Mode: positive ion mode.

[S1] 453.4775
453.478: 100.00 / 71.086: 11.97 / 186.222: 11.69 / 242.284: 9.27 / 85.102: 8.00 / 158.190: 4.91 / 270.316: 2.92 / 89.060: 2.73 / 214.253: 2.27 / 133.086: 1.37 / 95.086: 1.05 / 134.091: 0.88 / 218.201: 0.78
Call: [M+H]+ of C29H60N2O; a weak lead is 1-dodecyl-3-hexadecylurea, CCCCCCCCCCCCCCCCNC(=O)NCCCCCCCCCCCC or something close to it. Eluted at 14.3 min.
Assigned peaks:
71.086 C5H11+
85.102 C6H13+
95.086 C7H11+
158.190 C10H24N+
186.222 C12H28N+
214.253 C14H32N+
242.284 C16H36N+
270.316 C18H40N+ (C11H21NO lost)
453.478 precursor
Candidates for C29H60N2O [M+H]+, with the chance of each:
1-dodecyl-3-hexadecylurea, CCCCCCCCCCCCCCCCNC(=O)NCCCCCCCCCCCC (69%)
not listed (31%)

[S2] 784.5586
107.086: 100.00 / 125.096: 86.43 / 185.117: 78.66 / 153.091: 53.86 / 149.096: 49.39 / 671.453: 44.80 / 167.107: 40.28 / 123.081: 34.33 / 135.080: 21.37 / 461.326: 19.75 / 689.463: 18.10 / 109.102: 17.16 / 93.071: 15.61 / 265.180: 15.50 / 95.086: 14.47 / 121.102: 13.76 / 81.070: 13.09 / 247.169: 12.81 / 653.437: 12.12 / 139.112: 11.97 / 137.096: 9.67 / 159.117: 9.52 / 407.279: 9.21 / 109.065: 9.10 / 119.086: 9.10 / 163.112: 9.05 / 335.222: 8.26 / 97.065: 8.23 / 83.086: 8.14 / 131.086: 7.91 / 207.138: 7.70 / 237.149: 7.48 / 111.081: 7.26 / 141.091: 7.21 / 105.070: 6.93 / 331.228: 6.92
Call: C43H78NO11+; most likely C43H74O11 as [M+NH4]+. No structure assigned. Eluted at 14.8 min.
Assigned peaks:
81.070 C6H9+
83.086 C6H11+
93.071 C7H9+
95.086 C7H11+
97.065 C6H9O+
105.070 C8H9+
107.086 C8H11+
109.065 C7H9O+
109.102 C8H13+
111.081 C7H11O+
119.086 C9H11+
121.102 C9H13+
123.081 C8H11O+
125.096 C8H13O+
131.086 C10H11+
135.080 C9H11O+
137.096 C9H13O+
139.112 C9H15O+
141.091 C8H13O2+
149.096 C10H13O+
153.091 C9H13O2+
159.117 C12H15+
163.112 C11H15O+
167.107 C10H15O2+
185.117 C10H17O3+
207.138 C13H19O2+
237.149 C14H21O3+
247.169 C16H23O2+
265.180 C16H25O3+
331.228 C21H31O3+
335.222 C20H31O4+
407.279 C24H39O5+
461.326 C28H45O5+
671.453 C40H63O8+ (C3H15NO3 lost)
689.463 C40H65O9+ (C3H13NO2 lost)

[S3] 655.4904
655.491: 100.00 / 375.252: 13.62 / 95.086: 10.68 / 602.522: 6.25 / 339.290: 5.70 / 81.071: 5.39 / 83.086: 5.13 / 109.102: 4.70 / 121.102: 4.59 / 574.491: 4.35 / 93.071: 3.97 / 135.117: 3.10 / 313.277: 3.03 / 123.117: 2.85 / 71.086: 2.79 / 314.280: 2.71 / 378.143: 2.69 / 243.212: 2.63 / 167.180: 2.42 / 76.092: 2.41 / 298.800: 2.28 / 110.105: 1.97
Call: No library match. Formula: undetermined. Small ions: 167.180 C12H23+, 135.117 C10H15+, 123.117 C9H15+, 121.102 C9H13+, 95.086 C7H11+. Eluted at 14.7 min.

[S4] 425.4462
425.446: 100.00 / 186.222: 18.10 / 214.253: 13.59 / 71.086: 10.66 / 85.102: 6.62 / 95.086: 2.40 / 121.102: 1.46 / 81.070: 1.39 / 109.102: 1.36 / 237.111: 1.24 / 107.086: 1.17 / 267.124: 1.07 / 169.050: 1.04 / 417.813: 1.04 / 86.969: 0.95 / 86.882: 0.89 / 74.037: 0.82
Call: [M+H]+ of C27H56N2O; probably 1-dodecyl-3-tetradecylurea, CCCCCCCCCCCCCCNC(=O)NCCCCCCCCCCCC or a near isomer. Likely class: Organic carbonic acids and derivatives. Eluted at 14.4 min.
Assigned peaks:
71.086 C5H11+
81.070 C6H9+
85.102 C6H13+
95.086 C7H11+
107.086 C8H11+
109.102 C8H13+
121.102 C9H13+
186.222 C12H28N+
214.253 C14H32N+
425.446 precursor
Candidates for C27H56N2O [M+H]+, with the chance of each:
1-dodecyl-3-tetradecylurea, CCCCCCCCCCCCCCNC(=O)NCCCCCCCCCCCC (71%)
not listed (29%)

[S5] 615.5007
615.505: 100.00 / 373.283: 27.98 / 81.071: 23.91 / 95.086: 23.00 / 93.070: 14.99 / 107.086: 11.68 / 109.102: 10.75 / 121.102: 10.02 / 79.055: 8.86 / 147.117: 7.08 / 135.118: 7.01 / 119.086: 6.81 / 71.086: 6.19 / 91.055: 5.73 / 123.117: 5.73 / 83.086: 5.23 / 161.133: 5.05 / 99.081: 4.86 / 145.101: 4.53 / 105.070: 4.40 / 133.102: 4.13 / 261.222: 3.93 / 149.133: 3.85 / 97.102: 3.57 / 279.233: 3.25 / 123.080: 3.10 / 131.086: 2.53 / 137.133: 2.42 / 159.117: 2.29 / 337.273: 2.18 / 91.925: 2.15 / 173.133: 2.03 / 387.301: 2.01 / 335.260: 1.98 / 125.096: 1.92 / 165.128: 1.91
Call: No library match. Formula: undetermined. Small ions: 173.133 C13H17+, 165.128 C11H17O+, 161.133 C12H17+, 159.117 C12H15+, 149.133 C11H17+, 147.117 C11H15+, 145.101 C11H13+, 137.133 C10H17+, 135.118 C10H15+, 133.102 C10H13+, 131.086 C10H11+, 125.096 C8H13O+, 123.117 C9H15+, 123.080 C8H11O+, 121.102 C9H13+, 109.102 C8H13+, 107.086 C8H11+, 105.070 C8H9+, 97.102 C7H13+, 95.086 C7H11+, 93.070 C7H9+, 91.055 C7H7+, 83.086 C6H11+, 81.071 C6H9+. Commonly read as 91.055 (benzyl or tropylium), though other structures fit. Eluted at 14.6 min.

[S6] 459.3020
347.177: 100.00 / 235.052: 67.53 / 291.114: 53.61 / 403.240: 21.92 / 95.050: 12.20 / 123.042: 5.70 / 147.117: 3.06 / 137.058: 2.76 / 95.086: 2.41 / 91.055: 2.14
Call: Best ion formula, uncertain: C28H44O3P+. Eluted at 14.8 min.
Assigned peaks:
235.052 C12H12O3P+
291.114 C16H20O3P+ (C12H24 lost)
347.177 C20H28O3P+ (C8H16 lost)
403.240 C24H36O3P+ (C4H8 lost)
Candidates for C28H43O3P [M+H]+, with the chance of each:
bis(2,4-ditert-butylphenyl) hydrogen phosphite, CC(C)(C)c1ccc(OP(O)Oc2ccc(C(C)(C)C)cc2C(C)(C)C)c(C(C)(C)C)c1 (45%)
not listed (55%)

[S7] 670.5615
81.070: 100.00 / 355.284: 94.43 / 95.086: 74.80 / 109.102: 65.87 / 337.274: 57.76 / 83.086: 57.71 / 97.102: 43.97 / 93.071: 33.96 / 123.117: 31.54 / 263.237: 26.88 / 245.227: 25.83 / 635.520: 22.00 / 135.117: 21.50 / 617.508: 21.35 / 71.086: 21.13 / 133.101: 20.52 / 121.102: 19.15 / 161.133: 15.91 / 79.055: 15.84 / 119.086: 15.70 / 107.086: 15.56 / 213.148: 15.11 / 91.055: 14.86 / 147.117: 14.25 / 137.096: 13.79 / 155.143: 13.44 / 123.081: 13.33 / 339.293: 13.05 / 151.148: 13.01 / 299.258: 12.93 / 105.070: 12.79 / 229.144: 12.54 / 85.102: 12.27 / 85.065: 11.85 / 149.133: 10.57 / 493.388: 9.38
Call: C39H76NO7+; most likely C39H72O7 as [M+NH4]+. No structure assigned. Eluted at 14.6 min.
Assigned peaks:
71.086 C5H11+
79.055 C6H7+
81.070 C6H9+
83.086 C6H11+
85.065 C5H9O+
85.102 C6H13+
91.055 C7H7+
93.071 C7H9+
95.086 C7H11+
97.102 C7H13+
105.070 C8H9+
107.086 C8H11+
109.102 C8H13+
119.086 C9H11+
121.102 C9H13+
123.081 C8H11O+
123.117 C9H15+
133.101 C10H13+
135.117 C10H15+
137.096 C9H13O+
147.117 C11H15+
149.133 C11H17+
151.148 C11H19+
155.143 C10H19O+
161.133 C12H17+
213.148 C12H21O3+
229.144 C12H21O4+
245.227 C18H29+
263.237 C18H31O+
299.258 C18H35O3+
337.274 C21H37O3+
339.293 C24H37N+•
355.284 C21H39O4+

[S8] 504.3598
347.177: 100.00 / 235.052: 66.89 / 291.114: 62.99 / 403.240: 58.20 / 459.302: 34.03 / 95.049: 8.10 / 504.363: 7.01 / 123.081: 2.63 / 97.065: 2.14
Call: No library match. Ranked ion formulas (unconfirmed): C30H51NO3P+ 0.24. Small ions: 95.049 C6H7O+. Eluted at 14.8 min.

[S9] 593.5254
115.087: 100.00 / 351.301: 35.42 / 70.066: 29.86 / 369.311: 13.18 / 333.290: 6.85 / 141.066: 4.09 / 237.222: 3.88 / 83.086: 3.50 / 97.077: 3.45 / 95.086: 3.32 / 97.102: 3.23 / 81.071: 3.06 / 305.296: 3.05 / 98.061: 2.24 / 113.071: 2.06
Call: Best ion formula, uncertain: C36H69N2O4+. This ion alone may not settle the call. Eluted at 14.0 min.
Assigned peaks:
70.066 C4H8N+
115.087 C5H11N2O+
141.066 C6H9N2O2+
351.301 C21H39N2O2+
369.311 C21H41N2O3+

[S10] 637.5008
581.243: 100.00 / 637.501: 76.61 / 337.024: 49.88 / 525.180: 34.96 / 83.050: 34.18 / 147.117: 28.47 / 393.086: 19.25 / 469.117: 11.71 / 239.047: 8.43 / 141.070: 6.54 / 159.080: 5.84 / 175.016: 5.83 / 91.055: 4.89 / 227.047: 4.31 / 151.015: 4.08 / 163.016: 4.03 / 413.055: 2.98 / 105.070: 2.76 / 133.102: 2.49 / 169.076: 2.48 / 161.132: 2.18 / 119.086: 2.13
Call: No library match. Formula: undetermined. Small ions: 159.080 C11H11O+, 147.117 C11H15+, 141.070 C11H9+, 83.050 C5H7O+. Eluted at 13.6 min.

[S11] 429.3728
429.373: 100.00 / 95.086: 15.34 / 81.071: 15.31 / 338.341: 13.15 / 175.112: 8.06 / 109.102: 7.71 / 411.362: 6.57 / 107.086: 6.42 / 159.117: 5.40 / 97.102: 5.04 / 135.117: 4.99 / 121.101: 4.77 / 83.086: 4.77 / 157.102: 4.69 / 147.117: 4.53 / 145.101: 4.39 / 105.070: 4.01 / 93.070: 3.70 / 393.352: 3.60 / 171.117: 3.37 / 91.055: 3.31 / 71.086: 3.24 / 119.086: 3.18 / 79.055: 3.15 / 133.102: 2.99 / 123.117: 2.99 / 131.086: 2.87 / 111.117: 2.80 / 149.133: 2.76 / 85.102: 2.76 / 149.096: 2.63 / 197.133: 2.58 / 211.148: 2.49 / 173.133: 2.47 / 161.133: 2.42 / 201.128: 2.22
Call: C29H49O2+; most likely C29H48O2 as [M+H]+. No structure assigned. Eluted at 15.1 min.
Assigned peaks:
71.086 C5H11+
79.055 C6H7+
81.071 C6H9+
83.086 C6H11+
85.102 C6H13+
91.055 C7H7+
93.070 C7H9+
95.086 C7H11+
97.102 C7H13+
105.070 C8H9+
107.086 C8H11+
109.102 C8H13+
111.117 C8H15+
119.086 C9H11+
121.101 C9H13+
123.117 C9H15+
131.086 C10H11+
133.102 C10H13+
135.117 C10H15+
145.101 C11H13+
147.117 C11H15+
149.096 C10H13O+
149.133 C11H17+
157.102 C12H13+
159.117 C12H15+
161.133 C12H17+
171.117 C13H15+
173.133 C13H17+
175.112 C12H15O+
197.133 C15H17+
201.128 C14H17O+
211.148 C16H19+
393.352 C29H45+ (2 H2O lost)
411.362 C29H47O+ (H2O lost)
429.373 precursor
Candidates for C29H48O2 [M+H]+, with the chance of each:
CCC(CCC(C)C1CCC2C3C(=O)C=C4CC(O)CCC4(C)C3CCC12C)C(C)C (23%)
6alpha-hydroxystigmast-4-en-3-one, CCC(CCC(C)C1CCC2C3CC(O)C4=CC(=O)CCC4(C)C3CCC12C)C(C)C (10%)
CCC(CCC(C)C1CCC2C3C(C=O)=C4CC(O)CCC4(C)C3CCC12C)C(C)C (5%)
not listed (62%)

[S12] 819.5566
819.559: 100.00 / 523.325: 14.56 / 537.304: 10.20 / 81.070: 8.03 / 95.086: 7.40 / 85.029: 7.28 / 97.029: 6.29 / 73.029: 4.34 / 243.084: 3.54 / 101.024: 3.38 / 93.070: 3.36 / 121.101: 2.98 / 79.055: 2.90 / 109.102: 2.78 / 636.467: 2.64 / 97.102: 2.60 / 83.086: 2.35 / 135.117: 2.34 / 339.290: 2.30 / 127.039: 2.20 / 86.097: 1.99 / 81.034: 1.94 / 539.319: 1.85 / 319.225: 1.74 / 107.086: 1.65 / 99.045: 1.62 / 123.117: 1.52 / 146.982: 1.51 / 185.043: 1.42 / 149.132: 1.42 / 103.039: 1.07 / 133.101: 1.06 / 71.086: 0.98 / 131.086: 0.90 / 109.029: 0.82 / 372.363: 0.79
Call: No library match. Formula: undetermined. Small ions: 135.117 C10H15+, 133.101 C10H13+, 131.086 C10H11+, 127.039 C6H7O3+, 123.117 C9H15+, 121.101 C9H13+, 109.102 C8H13+, 107.086 C8H11+, 103.039 C4H7O3+, 101.024 C4H5O3+, 99.045 C5H7O2+, 97.102 C7H13+, 97.029 C5H5O2+, 95.086 C7H11+, 93.070 C7H9+, 86.097 C5H12N+, 85.029 C4H5O2+, 81.070 C6H9+. Eluted at 13.7 min.

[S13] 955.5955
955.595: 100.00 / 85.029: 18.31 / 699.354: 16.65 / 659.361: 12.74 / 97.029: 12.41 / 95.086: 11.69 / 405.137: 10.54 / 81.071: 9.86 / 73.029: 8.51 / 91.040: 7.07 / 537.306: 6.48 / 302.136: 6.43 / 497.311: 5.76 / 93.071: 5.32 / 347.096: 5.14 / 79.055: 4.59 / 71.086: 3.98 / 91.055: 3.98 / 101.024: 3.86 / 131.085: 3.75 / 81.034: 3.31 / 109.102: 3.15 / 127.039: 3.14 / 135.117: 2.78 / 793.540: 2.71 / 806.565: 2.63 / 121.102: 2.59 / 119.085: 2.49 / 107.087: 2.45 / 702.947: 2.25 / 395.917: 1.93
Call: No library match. Formula: undetermined. Small ions: 135.117 C10H15+, 131.085 C10H11+, 127.039 C6H7O3+, 121.102 C9H13+, 119.085 C9H11+, 109.102 C8H13+, 97.029 C5H5O2+, 91.055 C7H7+, 85.029 C4H5O2+, 81.071 C6H9+. Commonly read as 91.055 (benzyl or tropylium), though other structures fit. Eluted at 13.8 min.

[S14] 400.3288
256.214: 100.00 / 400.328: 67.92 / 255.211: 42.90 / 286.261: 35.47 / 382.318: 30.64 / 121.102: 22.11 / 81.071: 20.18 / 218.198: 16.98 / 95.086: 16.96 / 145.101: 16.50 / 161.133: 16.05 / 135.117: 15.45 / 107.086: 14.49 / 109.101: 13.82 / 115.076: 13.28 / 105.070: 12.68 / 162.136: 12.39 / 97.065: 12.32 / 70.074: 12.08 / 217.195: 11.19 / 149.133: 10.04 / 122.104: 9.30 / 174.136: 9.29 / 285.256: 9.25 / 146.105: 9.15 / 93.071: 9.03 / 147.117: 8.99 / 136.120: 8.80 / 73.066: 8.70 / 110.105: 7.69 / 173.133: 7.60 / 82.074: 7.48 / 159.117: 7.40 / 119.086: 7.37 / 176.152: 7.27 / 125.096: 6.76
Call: C27H43O2+; most likely C27H42O2 as [M+H]+. No structure assigned. What was isolated is the M+1 isotope of that ion. Eluted at 13.8 min.

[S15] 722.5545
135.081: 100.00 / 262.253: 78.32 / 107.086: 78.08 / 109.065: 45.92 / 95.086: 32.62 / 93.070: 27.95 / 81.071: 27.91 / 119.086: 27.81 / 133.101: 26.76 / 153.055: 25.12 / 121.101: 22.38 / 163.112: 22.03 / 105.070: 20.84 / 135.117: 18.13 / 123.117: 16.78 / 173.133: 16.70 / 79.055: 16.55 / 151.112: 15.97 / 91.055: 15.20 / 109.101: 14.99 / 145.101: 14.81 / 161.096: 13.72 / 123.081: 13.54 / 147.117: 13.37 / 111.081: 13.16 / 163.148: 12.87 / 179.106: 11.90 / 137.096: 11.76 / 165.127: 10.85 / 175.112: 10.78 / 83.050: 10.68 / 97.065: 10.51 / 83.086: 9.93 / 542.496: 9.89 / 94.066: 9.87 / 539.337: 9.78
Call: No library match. Ranked ion formulas (unconfirmed): C42H76NO8+ 0.36. Small ions: 173.133 C13H17+, 165.127 C11H17O+, 163.148 C12H19+, 163.112 C11H15O+, 161.096 C11H13O+, 153.055 C8H9O3+, 151.112 C10H15O+, 147.117 C11H15+, 145.101 C11H13+, 137.096 C9H13O+, 135.117 C10H15+, 135.081 C9H11O+, 133.101 C10H13+, 123.117 C9H15+, 123.081 C8H11O+, 121.101 C9H13+, 119.086 C9H11+, 111.081 C7H11O+, 109.101 C8H13+, 109.065 C7H9O+, 107.086 C8H11+, 105.070 C8H9+, 97.065 C6H9O+, 95.086 C7H11+, 94.066 C6H8N+, 93.070 C7H9+, 91.055 C7H7+, 83.086 C6H11+, 83.050 C5H7O+, 81.071 C6H9+, 79.055 C6H7+. Commonly read as 91.055 (benzyl or tropylium), though other structures fit. Eluted at 14.5 min.

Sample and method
Mass spectrometer: Q Exactive
Sample: extract: methanol; run type: medium control
Dataset: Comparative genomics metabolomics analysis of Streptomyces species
